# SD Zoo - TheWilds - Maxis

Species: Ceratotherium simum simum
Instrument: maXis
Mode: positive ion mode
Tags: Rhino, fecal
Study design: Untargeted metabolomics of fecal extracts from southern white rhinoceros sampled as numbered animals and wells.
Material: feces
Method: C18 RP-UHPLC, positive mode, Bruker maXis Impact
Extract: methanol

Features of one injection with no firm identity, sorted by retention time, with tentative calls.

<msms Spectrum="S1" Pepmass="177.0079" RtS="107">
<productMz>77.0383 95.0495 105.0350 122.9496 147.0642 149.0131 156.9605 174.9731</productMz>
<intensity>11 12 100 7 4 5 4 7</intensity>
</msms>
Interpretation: Probably not a sample metabolite as such: iron adduct ion, FeC5H10N2Na+. A better scan would help confirm this.

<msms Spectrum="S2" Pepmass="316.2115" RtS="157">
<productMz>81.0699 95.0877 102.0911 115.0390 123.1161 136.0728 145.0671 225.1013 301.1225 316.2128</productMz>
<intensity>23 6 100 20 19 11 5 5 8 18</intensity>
<label>"C6H9+" "" "C5H12NO+" "C5H7O3+" "" "" "" "" "" "C16H30NO5+ precursor"</label>
</msms>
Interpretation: Ion C16H30NO5+, likely [M+H]+ of C16H29NO5; structure open.
Candidates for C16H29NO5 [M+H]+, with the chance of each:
11% COC(=O)CCC(=O)OCCN1C(C)(C)CC(O)CC1(C)C
3% CC1(C)CC(OC(=O)CCCC(=O)O)CC(C)(C)N1CCO (in silico)
3% COC(=O)CCC(=O)OC1CC(C)(C)N(CCO)C(C)(C)C1 (in silico)
83% not listed

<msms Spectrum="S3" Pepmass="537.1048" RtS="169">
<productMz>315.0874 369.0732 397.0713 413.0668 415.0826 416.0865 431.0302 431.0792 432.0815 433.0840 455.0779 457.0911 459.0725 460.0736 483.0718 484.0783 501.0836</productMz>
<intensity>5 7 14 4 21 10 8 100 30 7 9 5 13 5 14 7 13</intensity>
<label>"C17H15O6+" "" "C24H13O6+" "C24H13O7+" "C24H15O7+" "" "C19H11O12+" "C24H15O8+" "" "" "C26H15O8+" "" "C25H15O9+" "" "C27H15O9+" "" "C27H17O10+"</label>
</msms>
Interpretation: Ion C27H21O12+, likely [M+H]+ of C27H20O12; structure open.

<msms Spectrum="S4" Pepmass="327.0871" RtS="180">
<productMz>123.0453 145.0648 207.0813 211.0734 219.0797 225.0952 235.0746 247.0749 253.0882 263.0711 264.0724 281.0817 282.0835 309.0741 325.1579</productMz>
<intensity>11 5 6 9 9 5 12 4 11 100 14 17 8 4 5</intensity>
<label>"" "C10H9O+" "C15H11O+" "" "" "" "" "" "C16H13O3+" "C17H11O3+" "" "C17H13O4+" "" "" ""</label>
</msms>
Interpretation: The ion is C18H15O6+. A better scan would help confirm this.

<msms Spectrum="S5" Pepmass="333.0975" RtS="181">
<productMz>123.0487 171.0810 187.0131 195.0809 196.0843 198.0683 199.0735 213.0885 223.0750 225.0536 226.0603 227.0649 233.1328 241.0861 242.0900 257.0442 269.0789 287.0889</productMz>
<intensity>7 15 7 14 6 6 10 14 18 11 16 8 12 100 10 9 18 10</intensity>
<label>"" "C12H11O+" "" "C14H11O+" "" "" "" "" "" "" "" "" "" "C15H13O3+" "" "" "" ""</label>
</msms>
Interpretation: Tentative composition C17H17O7+. A better scan would help confirm this.

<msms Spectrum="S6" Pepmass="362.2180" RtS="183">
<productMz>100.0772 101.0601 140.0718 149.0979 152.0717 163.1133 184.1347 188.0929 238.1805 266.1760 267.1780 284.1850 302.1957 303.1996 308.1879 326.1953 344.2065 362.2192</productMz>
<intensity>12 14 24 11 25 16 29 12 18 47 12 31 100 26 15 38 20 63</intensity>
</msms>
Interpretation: Ion C17H32NO7+, likely [M+H]+ of C17H31NO7; structure open.

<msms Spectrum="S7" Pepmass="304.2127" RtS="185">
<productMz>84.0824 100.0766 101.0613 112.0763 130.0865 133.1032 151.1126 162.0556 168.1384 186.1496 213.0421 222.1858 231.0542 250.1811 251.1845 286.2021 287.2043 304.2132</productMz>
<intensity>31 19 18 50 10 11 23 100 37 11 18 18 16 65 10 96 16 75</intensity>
<label>"C5H10N+" "C5H10NO+" "C5H9O2+" "C6H10NO+" "C6H12NO2+" "C10H13+" "C10H15O+" "" "C10H18NO+" "C10H20NO2+" "" "C14H24NO+" "" "C15H24NO2+" "" "C15H28NO4+" "" "C15H30NO5+ precursor"</label>
</msms>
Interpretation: Ion C15H30NO5+, likely [M+H]+ of C15H29NO5; structure open.
Candidates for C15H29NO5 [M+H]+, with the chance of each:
11% O=C(O)CCCCCCCC(O)CNCCCCC(=O)O (in silico)
89% not listed

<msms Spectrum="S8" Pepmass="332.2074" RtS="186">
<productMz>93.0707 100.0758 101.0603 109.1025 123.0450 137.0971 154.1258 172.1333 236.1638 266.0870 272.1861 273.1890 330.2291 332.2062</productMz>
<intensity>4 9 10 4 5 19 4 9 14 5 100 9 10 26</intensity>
<label>"C7H9+" "C5H10NO+" "C5H9O2+" "C8H13+" "" "C9H13O+" "" "C9H18NO2+" "" "" "C14H26NO4+" "" "" "C16H30NO6+ precursor"</label>
</msms>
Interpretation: Ion C16H30NO6+, likely [M+H]+ of C16H29NO6; structure open.

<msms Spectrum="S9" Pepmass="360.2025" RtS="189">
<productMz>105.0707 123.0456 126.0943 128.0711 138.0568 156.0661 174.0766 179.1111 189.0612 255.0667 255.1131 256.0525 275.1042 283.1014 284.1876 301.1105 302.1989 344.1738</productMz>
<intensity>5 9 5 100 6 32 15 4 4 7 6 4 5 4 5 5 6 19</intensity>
<label>"C8H9+" "" "" "C6H10NO2+" "C7H8NO2+" "C7H10NO3+" "C7H12NO4+" "" "" "" "" "" "" "" "C15H26NO4+" "" "C15H28NO5+" "C16H26NO7+"</label>
</msms>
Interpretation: Ion C17H30NO7+, likely [M+H]+ of C17H29NO7; structure open. A better scan would help confirm this.

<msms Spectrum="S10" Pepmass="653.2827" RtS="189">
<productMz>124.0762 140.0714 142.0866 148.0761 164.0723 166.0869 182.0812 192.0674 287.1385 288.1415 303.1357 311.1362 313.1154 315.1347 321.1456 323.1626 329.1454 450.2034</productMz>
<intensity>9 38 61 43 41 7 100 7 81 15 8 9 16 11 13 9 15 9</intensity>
<label>"C7H10NO+" "C7H10NO2+" "C7H12NO2+" "C9H10NO+" "C9H10NO2+" "C9H12NO2+" "C7H10N4O2+•" "C10H10NO3+" "" "" "C16H19N2O4+" "" "" "C17H19N2O4+" "C16H21N2O5+" "C16H23N2O5+" "C12H25O10+" ""</label>
</msms>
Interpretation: Tentative composition C33H41N4O10+.

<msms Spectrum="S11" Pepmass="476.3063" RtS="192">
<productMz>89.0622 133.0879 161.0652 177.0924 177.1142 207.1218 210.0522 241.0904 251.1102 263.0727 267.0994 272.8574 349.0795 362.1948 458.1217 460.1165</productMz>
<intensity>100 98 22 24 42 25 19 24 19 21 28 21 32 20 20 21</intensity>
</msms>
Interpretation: Tentative composition C20H46NO11+.

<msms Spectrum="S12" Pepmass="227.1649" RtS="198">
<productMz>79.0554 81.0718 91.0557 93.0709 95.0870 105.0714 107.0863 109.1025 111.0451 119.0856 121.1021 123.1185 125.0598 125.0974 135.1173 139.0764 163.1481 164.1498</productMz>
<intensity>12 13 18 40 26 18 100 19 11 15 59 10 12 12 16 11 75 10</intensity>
<label>"C6H7+" "" "C7H7+" "C7H9+" "C7H11+" "C8H9+" "C8H11+" "C8H13+" "C6H7O2+" "C9H11+" "C9H13+" "C9H15+" "C7H9O2+" "C8H13O+" "C10H15+" "C8H11O2+" "" ""</label>
</msms>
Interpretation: Ion C13H23O3+, likely [M+H]+ of C13H22O3; structure open.

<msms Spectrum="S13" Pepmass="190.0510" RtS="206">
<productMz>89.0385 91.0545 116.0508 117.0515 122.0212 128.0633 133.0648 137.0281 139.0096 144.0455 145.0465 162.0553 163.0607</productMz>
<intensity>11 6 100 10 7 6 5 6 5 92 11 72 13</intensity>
<label>"C7H5+" "C7H7+" "C8H6N+" "" "" "" "" "" "" "C9H6NO+" "" "C9H8NO2+" ""</label>
</msms>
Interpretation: Tentatively Kynurenic acid, O=C(O)c1cc(=O)c2ccccc2[nH]1 or a related isomer (C10H7NO3, [M+H]+).
Candidates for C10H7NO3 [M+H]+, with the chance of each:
38% Kynurenic acid, O=C(O)c1cc(=O)c2ccccc2[nH]1
5% 8-hydroxy-2-quinolinecarboxylic acid, O=C(O)c1ccc2cccc(O)c2n1
57% not listed

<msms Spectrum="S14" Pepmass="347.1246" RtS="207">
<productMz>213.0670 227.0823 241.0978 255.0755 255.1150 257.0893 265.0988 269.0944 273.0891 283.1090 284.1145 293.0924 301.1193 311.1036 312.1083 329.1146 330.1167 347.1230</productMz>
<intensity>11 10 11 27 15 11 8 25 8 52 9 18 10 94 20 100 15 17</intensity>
<label>"C12H9N2O2+" "C13H11N2O2+" "C14H13N2O2+" "C11H13NO6+•" "C15H15N2O2+" "" "C16H13N2O2+" "C15H13N2O3+" "C14H13N2O4+" "C16H15N2O3+" "" "C17H13N2O3+" "C16H17N2O4+" "C17H15N2O4+" "" "C17H17N2O5+" "" "C17H19N2O6+ precursor"</label>
</msms>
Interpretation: Ion C17H19N2O6+, likely [M+H]+ of C17H18N2O6; structure open.
Candidates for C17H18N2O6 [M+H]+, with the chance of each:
20% O=Cc1cc(CCC(=O)O)c(Cc2[nH]c(C=O)cc2CCC(=O)O)[nH]1
80% not listed

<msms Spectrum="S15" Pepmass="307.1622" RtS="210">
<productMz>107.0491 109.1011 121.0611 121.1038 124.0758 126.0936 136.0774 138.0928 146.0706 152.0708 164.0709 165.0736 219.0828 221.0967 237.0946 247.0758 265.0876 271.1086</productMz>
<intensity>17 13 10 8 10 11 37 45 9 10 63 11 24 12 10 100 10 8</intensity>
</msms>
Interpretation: By mass alone: 138.0928 C8H12NO+, 136.0774 C8H10NO+. Commonly read as 136.0774 (tyrosine immonium), though other structures fit. No formula scored well. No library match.
